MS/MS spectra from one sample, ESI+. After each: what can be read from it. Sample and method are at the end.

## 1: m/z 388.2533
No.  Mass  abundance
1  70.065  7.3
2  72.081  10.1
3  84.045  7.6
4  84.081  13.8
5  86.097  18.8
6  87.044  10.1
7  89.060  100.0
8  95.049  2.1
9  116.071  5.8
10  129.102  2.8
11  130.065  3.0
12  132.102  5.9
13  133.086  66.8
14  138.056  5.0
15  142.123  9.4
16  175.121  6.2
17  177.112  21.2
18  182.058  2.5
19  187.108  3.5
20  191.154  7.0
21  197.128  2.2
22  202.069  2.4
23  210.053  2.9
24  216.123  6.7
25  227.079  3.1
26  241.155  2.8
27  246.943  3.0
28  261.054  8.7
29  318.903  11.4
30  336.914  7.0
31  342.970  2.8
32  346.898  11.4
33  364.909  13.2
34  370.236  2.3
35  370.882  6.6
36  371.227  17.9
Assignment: Likely Octaethylene glycol, OCCOCCOCCOCCOCCOCCOCCOCCO (C16H34O9, [M+NH4]+). Class: Organooxygen compounds. It comes off at 61 s.
Possible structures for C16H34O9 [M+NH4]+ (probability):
- Octaethylene glycol, OCCOCCOCCOCCOCCOCCOCCOCCO (85%)
- not listed (15%)
Assigned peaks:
- m/z 87.044 C4H7O2+
- m/z 89.060 C4H9O2+ from *CCOCCO
- m/z 177.112 C8H17O4+ from *CCOCCOCCOCCO
- m/z 371.227 C16H35O9+ (loss of NH3)

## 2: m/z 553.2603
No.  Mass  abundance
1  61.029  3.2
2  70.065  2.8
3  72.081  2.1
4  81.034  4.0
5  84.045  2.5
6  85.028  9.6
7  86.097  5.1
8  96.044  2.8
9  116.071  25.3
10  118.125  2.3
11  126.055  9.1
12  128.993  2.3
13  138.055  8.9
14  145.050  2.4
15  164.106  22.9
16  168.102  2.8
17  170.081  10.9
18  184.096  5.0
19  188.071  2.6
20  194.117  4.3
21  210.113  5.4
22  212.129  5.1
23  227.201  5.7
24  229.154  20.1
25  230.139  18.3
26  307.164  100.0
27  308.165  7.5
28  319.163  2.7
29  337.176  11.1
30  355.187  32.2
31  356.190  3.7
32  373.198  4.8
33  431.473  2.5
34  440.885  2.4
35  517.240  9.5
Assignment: Best ion formula, uncertain: C24H37N6O9+. The call may need more than this one scan. It comes off at 61 s.
Possible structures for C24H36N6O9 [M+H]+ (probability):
- NCC(=O)N1CCCC1C(=O)N1CC(O)CC1C(=O)NCC(=O)N1CCCC1C(=O)N1CC(O)CC1C(=O)O (23%)
- not listed (77%)
Assigned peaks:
- m/z 81.034 C5H5O+
- m/z 85.028 C4H5O2+
- m/z 86.097 C5H12N+
- m/z 116.071 C5H10NO2+
- m/z 126.055 C6H8NO2+
- m/z 138.055 C7H8NO2+
- m/z 164.106 C10H14NO+
- m/z 170.081 C8H12NO3+
- m/z 184.096 C9H14NO3+
- m/z 194.117 C11H16NO2+
- m/z 210.113 C11H16NO3+
- m/z 212.129 C11H18NO3+
- m/z 227.201 C14H27O2+
- m/z 229.154 C11H21N2O3+
- m/z 307.164 C16H23N2O4+
- m/z 337.176 C17H25N2O5+
- m/z 373.198 C18H25N6O3+
- m/z 517.240 C24H33N6O7+ (loss of 2 H2O)

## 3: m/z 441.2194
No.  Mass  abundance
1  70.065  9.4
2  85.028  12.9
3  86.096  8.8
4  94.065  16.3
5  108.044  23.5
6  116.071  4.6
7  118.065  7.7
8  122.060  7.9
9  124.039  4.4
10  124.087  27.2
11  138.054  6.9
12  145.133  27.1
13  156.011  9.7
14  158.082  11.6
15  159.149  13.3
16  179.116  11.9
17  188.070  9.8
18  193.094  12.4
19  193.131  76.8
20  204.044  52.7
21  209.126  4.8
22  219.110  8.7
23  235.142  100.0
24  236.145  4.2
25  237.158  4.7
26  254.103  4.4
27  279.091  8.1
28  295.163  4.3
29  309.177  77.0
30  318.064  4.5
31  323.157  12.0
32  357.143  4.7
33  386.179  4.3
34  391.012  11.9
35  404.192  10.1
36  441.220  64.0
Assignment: Best ion formula, uncertain: C19H34N2NaO8+. This ion alone may not settle the call. It comes off at 62 s.
Assigned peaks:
- m/z 70.065 C4H8N+
- m/z 85.028 C4H5O2+
- m/z 86.096 C5H12N+
- m/z 94.065 C6H8N+
- m/z 108.044 C6H6NO+
- m/z 116.071 C5H10NO2+
- m/z 118.065 C8H8N+
- m/z 122.060 C7H8NO+
- m/z 124.039 C6H6NO2+
- m/z 138.054 C7H8NO2+
- m/z 145.133 C7H17N2O+
- m/z 158.082 C7H12NO3+
- m/z 159.149 C8H19N2O+
- m/z 179.116 C8H16N2NaO+
- m/z 188.070 C11H10NO2+
- m/z 193.094 C8H14N2NaO2+
- m/z 193.131 C9H18N2NaO+
- m/z 209.126 C9H18N2NaO2+
- m/z 219.110 C10H16N2NaO2+
- m/z 235.142 C11H20N2NaO2+
- m/z 237.158 C11H22N2NaO2+
- m/z 254.103 C12H16NO5+
- m/z 295.163 C13H24N2NaO4+
- m/z 309.177 C14H26N2NaO4+
- m/z 323.157 C14H24N2NaO5+
- m/z 441.220 C19H34N2NaO8+ precursor

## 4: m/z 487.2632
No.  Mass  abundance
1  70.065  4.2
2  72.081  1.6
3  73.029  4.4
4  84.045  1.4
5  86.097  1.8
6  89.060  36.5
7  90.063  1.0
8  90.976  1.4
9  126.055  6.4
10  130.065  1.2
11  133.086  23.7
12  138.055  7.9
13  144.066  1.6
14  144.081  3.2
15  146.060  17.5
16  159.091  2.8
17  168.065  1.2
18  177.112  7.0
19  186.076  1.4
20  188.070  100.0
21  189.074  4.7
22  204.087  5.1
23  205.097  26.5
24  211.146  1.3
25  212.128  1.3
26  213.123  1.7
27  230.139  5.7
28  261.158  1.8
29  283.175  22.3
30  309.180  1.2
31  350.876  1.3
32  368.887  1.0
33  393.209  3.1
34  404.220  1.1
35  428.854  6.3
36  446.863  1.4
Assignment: Tentative formulas, best first: C23H39N2O9+ 0.15. Small ions: 138.055 C7H8NO2+, 126.055 C6H8NO2+, 89.060 C4H9O2+. It comes off at 63 s.

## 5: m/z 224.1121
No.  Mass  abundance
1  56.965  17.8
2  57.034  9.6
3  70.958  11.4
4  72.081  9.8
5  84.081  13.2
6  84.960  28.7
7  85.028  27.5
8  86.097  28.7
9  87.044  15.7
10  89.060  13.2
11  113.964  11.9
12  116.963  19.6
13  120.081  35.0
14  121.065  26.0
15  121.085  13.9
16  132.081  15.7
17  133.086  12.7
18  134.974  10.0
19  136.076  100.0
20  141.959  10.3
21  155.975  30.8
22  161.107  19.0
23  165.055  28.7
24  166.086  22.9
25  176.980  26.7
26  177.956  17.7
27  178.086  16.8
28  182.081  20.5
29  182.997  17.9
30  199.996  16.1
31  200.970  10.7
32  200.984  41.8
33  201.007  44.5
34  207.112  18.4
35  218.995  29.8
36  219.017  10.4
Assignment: Best ion formula, uncertain: C8H18NO6+. This ion alone may not settle the call. Some main peaks are unassigned, so the spectrum may be mixed. It comes off at 64 s.

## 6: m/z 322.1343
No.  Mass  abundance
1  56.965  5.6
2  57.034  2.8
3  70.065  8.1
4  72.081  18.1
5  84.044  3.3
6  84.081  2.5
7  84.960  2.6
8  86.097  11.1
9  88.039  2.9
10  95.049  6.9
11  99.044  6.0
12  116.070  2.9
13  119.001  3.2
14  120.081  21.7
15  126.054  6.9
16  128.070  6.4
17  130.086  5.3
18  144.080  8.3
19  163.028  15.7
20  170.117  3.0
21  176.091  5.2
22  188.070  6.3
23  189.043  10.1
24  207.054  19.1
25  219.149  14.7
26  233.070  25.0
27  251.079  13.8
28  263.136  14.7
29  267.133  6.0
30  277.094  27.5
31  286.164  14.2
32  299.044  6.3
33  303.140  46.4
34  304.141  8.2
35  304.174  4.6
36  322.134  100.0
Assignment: Small ions: 144.080 C10H10N+, 120.081 C8H10N+, 116.070 C5H10NO2+, 88.039 C3H6NO2+, 86.097 C5H12N+, 84.081 C5H10N+, 84.044 C4H6NO+, 72.081 C4H10N+, 70.065 C4H8N+, 57.034 C3H5O+. It comes off at 64 s.

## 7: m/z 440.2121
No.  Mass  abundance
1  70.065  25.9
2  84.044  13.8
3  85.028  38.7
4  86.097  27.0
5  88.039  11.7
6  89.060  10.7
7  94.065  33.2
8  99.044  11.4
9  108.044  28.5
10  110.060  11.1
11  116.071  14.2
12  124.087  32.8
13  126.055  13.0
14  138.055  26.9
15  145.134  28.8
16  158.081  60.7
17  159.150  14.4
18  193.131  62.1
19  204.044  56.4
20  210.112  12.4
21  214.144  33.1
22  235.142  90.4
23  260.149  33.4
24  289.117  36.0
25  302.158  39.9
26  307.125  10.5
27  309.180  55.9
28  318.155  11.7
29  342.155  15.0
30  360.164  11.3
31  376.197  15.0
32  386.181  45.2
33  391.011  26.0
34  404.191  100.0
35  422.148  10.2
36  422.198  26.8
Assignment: Best ion formula, uncertain: C18H34NO11+. It comes off at 64 s.
Assigned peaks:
- m/z 70.065 C4H8N+
- m/z 84.044 C4H6NO+
- m/z 85.028 C4H5O2+
- m/z 86.097 C5H12N+
- m/z 88.039 C3H6NO2+
- m/z 89.060 C4H9O2+
- m/z 94.065 C6H8N+
- m/z 99.044 C5H7O2+
- m/z 108.044 C6H6NO+
- m/z 110.060 C6H8NO+
- m/z 116.071 C5H10NO2+
- m/z 126.055 C6H8NO2+
- m/z 138.055 C7H8NO2+
- m/z 158.081 C7H12NO3+
- m/z 210.112 C11H16NO3+
- m/z 214.144 C11H20NO3+
- m/z 260.149 C12H22NO5+
- m/z 302.158 C14H24NO6+
- m/z 318.155 C14H24NO7+
- m/z 342.155 C16H24NO7+ (loss of C2H10O4)
- m/z 360.164 C16H26NO8+ (loss of C2H8O3)
- m/z 376.197 C17H30NO8+ (loss of CH2O2 + H2O)
- m/z 386.181 C18H28NO8+ (loss of 3 H2O)
- m/z 404.191 C18H30NO9+ (loss of 2 H2O)

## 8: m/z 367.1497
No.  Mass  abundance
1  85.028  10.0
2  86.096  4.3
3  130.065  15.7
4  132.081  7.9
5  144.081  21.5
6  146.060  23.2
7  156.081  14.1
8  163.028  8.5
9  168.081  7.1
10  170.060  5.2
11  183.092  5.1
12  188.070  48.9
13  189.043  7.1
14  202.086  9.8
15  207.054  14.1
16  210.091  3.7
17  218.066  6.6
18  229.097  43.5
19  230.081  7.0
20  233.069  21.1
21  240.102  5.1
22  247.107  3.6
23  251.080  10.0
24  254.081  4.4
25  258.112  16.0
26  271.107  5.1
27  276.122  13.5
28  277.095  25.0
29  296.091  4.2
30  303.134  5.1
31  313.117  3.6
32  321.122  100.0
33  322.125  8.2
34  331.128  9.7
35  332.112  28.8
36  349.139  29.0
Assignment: [M+H]+ of C17H22N2O7; probably 1-beta-D-Glucopyranosyl-L-tryptophan, NC(Cc1cn(C2OC(CO)C(O)C(O)C2O)c2ccccc12)C(=O)O or a near isomer. It comes off at 64 s.
Possible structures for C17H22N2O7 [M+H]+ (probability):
- 1-beta-D-Glucopyranosyl-L-tryptophan, NC(Cc1cn(C2OC(CO)C(O)C(O)C2O)c2ccccc12)C(=O)O (33%)
- Tryptophan 2-C-mannoside, NC(Cc1c(C2OC(CO)C(O)C(O)C2O)[nH]c2ccccc12)C(=O)O (6%)
- O=C(O)C1Cc2c([nH]c3ccccc23)C(C(O)C(O)C(O)C(O)CO)N1 (4%)
- not listed (57%)
Assigned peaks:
- m/z 85.028 C4H5O2+
- m/z 86.096 C5H12N+
- m/z 130.065 C9H8N+
- m/z 132.081 C9H10N+
- m/z 144.081 C10H10N+
- m/z 146.060 C9H8NO+
- m/z 156.081 C11H10N+
- m/z 168.081 C12H10N+
- m/z 170.060 C11H8NO+
- m/z 183.092 C12H11N2+
- m/z 188.070 C11H10NO2+
- m/z 202.086 C12H12NO2+
- m/z 218.066 C8H12NO6+
- m/z 229.097 C13H13N2O2+
- m/z 230.081 C13H12NO3+
- m/z 240.102 C15H14NO2+
- m/z 254.081 C15H12NO3+
- m/z 258.112 C15H16NO3+
- m/z 271.107 C15H15N2O3+ (loss of C2H8O4)
- m/z 276.122 C15H18NO4+ (loss of C2H5NO3)
- m/z 277.095 C14H15NO5+•
- m/z 296.091 C17H14NO4+ (loss of H9NO3)
- m/z 303.134 C16H19N2O4+ (loss of CH2O2 + H2O)
- m/z 321.122 C16H19NO6+•
- m/z 331.128 C17H19N2O5+ (loss of 2 H2O)
- m/z 332.112 C17H18NO6+ (loss of H2O + NH3)
- m/z 349.139 C17H21N2O6+ (loss of H2O)

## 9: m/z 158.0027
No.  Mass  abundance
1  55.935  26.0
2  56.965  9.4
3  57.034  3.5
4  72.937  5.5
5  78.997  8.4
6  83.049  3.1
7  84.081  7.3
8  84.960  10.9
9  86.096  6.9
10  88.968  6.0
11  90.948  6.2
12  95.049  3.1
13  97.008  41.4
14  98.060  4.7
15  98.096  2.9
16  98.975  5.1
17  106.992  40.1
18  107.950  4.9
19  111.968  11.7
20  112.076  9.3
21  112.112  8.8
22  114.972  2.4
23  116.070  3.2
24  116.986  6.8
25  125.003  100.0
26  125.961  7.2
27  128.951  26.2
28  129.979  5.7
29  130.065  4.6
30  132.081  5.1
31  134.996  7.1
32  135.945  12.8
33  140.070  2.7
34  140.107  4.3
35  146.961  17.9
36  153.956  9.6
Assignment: Unknown. It comes off at 65 s.

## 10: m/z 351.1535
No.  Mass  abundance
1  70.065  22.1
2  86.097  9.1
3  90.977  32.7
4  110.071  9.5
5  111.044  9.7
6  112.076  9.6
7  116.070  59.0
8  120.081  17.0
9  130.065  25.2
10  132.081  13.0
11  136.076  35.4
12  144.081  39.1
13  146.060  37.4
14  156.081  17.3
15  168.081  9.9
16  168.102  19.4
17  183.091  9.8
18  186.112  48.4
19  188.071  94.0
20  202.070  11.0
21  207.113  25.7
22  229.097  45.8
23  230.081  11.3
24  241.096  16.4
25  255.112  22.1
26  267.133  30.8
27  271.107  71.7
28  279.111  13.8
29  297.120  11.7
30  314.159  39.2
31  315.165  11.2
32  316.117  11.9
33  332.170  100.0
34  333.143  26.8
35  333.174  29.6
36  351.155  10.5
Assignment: Precursor loses H2O to 333.143, H2O + NH3 to 316.117. Small ions: 156.081 C11H10N+, 144.081 C10H10N+, 136.076 C8H10NO+, 132.081 C9H10N+, 130.065 C9H8N+, 120.081 C8H10N+, 116.070 C5H10NO2+, 112.076 C6H10NO+, 111.044 C6H7O2+, 110.071 C5H8N3+, 86.097 C5H12N+, 70.065 C4H8N+. It comes off at 65 s.

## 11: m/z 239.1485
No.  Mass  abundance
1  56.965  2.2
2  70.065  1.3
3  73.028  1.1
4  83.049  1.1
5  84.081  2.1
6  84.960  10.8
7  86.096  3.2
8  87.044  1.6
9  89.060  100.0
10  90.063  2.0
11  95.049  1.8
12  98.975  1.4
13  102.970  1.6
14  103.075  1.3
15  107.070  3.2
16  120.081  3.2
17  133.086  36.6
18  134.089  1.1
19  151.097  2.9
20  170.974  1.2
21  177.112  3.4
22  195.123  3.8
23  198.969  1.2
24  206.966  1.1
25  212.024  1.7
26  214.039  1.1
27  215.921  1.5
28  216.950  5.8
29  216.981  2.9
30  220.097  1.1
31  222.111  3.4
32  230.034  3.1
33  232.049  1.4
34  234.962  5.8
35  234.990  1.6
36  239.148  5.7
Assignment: Likely pentaethylene glycol, OCCOCCOCCOCCOCCO (C10H22O6, [M+H]+). Class: Organooxygen compounds. It comes off at 66 s.
Possible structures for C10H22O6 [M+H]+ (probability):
- pentaethylene glycol, OCCOCCOCCOCCOCCO (85%)
- not listed (15%)
Assigned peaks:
- m/z 89.060 C4H9O2+ from *CCOCCO
- m/z 239.148 C10H23O6+ precursor

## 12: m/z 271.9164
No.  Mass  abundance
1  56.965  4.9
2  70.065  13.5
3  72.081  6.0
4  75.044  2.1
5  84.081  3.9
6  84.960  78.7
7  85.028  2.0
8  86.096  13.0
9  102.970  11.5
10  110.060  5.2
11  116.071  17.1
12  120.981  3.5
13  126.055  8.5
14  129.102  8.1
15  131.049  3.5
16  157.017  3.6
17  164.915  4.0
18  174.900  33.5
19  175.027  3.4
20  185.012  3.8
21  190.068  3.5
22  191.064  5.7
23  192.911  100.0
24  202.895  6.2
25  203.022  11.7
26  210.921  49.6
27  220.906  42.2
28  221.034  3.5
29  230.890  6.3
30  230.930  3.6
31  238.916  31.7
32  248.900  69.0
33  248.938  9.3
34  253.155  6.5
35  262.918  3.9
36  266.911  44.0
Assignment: Likely inorganic or metal-containing ion. It comes off at 67 s.

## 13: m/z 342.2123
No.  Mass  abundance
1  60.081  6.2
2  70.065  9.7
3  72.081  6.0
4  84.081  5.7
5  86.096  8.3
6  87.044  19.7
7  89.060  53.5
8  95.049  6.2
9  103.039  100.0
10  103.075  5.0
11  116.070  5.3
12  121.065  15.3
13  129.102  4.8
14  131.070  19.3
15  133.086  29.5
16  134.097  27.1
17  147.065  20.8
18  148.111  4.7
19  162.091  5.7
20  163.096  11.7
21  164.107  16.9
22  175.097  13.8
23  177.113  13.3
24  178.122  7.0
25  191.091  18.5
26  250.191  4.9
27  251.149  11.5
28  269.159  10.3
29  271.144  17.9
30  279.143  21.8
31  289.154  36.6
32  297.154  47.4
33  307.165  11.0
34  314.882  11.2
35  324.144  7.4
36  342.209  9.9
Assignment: Best ion formula, uncertain: C14H32NO8+. It comes off at 68 s.
Assigned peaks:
- m/z 87.044 C4H7O2+
- m/z 89.060 C4H9O2+
- m/z 95.049 C6H7O+
- m/z 103.039 C4H7O3+
- m/z 103.075 C5H11O2+
- m/z 121.065 C8H9O+
- m/z 131.070 C6H11O3+
- m/z 147.065 C6H11O4+
- m/z 162.091 C10H12NO+
- m/z 163.096 C7H15O4+
- m/z 164.107 C10H14NO+
- m/z 175.097 C8H15O4+
- m/z 177.113 C8H17O4+
- m/z 178.122 C11H16NO+
- m/z 251.149 C11H23O6+ (loss of C3H9NO2)
- m/z 269.159 C11H25O7+ (loss of C3H7NO)
- m/z 279.143 C12H23O7+ (loss of C2H9NO)
- m/z 297.154 C12H25O8+ (loss of C2H7N)
- m/z 342.209 C14H32NO8+ precursor

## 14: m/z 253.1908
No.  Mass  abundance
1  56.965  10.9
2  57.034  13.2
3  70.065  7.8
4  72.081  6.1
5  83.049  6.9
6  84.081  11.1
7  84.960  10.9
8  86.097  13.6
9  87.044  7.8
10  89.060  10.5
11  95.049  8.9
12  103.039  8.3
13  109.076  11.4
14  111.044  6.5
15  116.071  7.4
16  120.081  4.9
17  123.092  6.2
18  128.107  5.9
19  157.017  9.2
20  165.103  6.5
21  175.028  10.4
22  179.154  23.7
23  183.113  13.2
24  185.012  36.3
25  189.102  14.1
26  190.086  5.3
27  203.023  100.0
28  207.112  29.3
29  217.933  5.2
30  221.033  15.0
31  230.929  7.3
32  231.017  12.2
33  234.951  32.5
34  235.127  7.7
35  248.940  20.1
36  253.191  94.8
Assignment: Small ions: 165.103 C9H13N2O+, 128.107 C7H14NO+, 123.092 C7H11N2+, 116.071 C5H10NO2+, 111.044 C6H7O2+, 109.076 C6H9N2+, 95.049 C6H7O+, 89.060 C4H9O2+, 87.044 C4H7O2+, 86.097 C5H12N+, 84.081 C5H10N+, 83.049 C5H7O+, 72.081 C4H10N+, 70.065 C4H8N+, 57.034 C3H5O+. It comes off at 68 s.

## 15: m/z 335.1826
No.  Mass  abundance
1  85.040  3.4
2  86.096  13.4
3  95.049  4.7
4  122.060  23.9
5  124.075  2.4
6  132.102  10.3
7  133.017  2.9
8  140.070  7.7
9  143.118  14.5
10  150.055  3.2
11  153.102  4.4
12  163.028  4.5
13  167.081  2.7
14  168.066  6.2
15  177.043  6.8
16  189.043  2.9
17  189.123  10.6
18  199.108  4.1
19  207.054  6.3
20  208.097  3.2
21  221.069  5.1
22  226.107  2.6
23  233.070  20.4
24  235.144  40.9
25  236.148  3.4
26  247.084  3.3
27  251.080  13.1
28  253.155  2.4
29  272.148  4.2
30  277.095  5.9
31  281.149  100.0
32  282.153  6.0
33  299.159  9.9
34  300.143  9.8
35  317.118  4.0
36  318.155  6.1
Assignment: Small ions: 143.118 C7H15N2O+, 140.070 C7H10NO2+, 132.102 C6H14NO2+, 122.060 C7H8NO+, 86.096 C5H12N+. It comes off at 69 s.

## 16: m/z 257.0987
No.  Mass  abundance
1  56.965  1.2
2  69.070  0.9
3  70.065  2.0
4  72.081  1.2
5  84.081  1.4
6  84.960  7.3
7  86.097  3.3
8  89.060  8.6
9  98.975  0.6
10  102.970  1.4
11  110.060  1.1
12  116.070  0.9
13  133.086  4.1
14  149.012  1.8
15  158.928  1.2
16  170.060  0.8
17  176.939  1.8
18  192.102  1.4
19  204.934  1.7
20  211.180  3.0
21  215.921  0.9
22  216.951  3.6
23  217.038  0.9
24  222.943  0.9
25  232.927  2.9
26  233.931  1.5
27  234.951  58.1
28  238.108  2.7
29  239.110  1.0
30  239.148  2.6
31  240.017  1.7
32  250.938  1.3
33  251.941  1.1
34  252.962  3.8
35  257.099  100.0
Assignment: Best ion formula, uncertain: C10H18NaO6+. This ion alone may not settle the call. It comes off at 69 s.

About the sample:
Sample origin: Homo sapiens
Instrument: Q Exactive
Study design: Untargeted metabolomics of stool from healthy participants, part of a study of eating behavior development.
Material: stool
Clinical group: healthy
Extract: ethanol-water (9:1)
Method: C18 RP-UHPLC, Q Exactive, positive mode
Dataset: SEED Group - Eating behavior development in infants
